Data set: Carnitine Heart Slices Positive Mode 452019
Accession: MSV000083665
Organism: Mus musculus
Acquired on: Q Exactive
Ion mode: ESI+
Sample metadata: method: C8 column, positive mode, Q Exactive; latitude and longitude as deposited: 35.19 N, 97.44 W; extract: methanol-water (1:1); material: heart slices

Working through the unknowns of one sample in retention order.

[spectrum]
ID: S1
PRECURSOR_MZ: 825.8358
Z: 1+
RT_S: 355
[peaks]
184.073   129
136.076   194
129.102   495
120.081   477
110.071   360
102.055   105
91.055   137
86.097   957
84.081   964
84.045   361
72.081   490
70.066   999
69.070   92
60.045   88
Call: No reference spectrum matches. No confident formula. Low-mass fragments fit 120.081 C8H10N+, 110.071 C5H8N3+, 102.055 C4H8NO2+, 91.055 C7H7+, 86.097 C5H12N+, 84.081 C5H10N+, 84.045 C4H6NO+, 72.081 C4H10N+, 70.066 C4H8N+, 69.070 C5H9+, 60.045 C2H6NO+.

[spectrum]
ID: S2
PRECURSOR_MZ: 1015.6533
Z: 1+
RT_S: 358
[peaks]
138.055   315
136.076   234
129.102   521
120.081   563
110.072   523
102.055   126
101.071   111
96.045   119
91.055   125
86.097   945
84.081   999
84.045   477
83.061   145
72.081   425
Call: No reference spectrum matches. No confident formula. Low-mass fragments fit 120.081 C8H10N+, 110.072 C5H8N3+, 102.055 C4H8NO2+, 101.071 C4H9N2O+, 96.045 C5H6NO+, 91.055 C7H7+, 86.097 C5H12N+, 84.081 C5H10N+, 84.045 C4H6NO+, 83.061 C4H7N2+, 72.081 C4H10N+.

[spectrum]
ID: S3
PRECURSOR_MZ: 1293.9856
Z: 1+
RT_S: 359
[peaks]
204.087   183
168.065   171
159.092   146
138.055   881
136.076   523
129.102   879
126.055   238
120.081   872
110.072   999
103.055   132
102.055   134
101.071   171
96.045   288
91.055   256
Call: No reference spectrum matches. No confident formula. Low-mass fragments fit 159.092 C10H11N2+, 120.081 C8H10N+, 110.072 C5H8N3+, 103.055 C8H7+, 102.055 C4H8NO2+, 101.071 C4H9N2O+, 96.045 C5H6NO+, 91.055 C7H7+.

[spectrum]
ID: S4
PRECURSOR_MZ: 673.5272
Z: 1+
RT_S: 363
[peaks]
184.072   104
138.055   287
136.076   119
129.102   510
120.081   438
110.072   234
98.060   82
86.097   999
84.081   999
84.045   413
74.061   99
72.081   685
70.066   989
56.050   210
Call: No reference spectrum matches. No confident formula. Low-mass fragments fit 120.081 C8H10N+, 110.072 C5H8N3+, 86.097 C5H12N+, 84.081 C5H10N+, 84.045 C4H6NO+, 74.061 C3H8NO+, 72.081 C4H10N+, 70.066 C4H8N+, 56.050 C3H6N+.

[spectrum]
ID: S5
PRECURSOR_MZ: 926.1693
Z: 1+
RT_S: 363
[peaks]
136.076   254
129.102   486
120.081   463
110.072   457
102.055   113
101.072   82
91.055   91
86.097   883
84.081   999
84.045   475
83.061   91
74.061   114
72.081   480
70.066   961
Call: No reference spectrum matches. No confident formula. Low-mass fragments fit 120.081 C8H10N+, 110.072 C5H8N3+, 102.055 C4H8NO2+, 101.072 C4H9N2O+, 91.055 C7H7+, 86.097 C5H12N+, 84.081 C5H10N+, 84.045 C4H6NO+, 83.061 C4H7N2+, 74.061 C3H8NO+, 72.081 C4H10N+, 70.066 C4H8N+.

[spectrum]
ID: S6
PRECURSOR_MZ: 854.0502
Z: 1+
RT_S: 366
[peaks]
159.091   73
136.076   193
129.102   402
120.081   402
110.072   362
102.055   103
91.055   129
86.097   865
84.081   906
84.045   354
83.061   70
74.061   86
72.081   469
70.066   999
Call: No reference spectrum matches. No confident formula. Low-mass fragments fit 159.091 C10H11N2+, 120.081 C8H10N+, 110.072 C5H8N3+, 102.055 C4H8NO2+, 91.055 C7H7+, 86.097 C5H12N+, 84.081 C5H10N+, 84.045 C4H6NO+, 83.061 C4H7N2+, 74.061 C3H8NO+, 72.081 C4H10N+, 70.066 C4H8N+.

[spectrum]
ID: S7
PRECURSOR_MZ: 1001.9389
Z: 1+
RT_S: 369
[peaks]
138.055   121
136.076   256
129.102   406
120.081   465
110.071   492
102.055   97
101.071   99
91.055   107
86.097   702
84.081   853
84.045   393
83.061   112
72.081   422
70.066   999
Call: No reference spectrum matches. No confident formula. Low-mass fragments fit 120.081 C8H10N+, 110.071 C5H8N3+, 102.055 C4H8NO2+, 101.071 C4H9N2O+, 91.055 C7H7+, 86.097 C5H12N+, 84.081 C5H10N+, 84.045 C4H6NO+, 83.061 C4H7N2+, 72.081 C4H10N+, 70.066 C4H8N+.

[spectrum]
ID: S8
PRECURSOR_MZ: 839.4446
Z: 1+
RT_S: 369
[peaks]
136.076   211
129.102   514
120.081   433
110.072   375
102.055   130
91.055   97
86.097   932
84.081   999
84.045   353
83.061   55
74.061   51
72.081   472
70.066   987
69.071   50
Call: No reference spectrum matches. No confident formula. Low-mass fragments fit 120.081 C8H10N+, 110.072 C5H8N3+, 102.055 C4H8NO2+, 91.055 C7H7+, 86.097 C5H12N+, 84.081 C5H10N+, 84.045 C4H6NO+, 83.061 C4H7N2+, 74.061 C3H8NO+, 72.081 C4H10N+, 70.066 C4H8N+, 69.071 C5H9+.

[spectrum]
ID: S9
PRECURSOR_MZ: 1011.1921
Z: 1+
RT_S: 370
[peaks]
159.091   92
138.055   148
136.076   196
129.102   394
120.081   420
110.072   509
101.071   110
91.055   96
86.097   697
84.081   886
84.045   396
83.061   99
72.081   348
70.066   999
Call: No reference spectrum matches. No confident formula. Low-mass fragments fit 159.091 C10H11N2+, 120.081 C8H10N+, 110.072 C5H8N3+, 101.071 C4H9N2O+, 91.055 C7H7+, 86.097 C5H12N+, 84.081 C5H10N+, 84.045 C4H6NO+, 83.061 C4H7N2+, 72.081 C4H10N+, 70.066 C4H8N+.
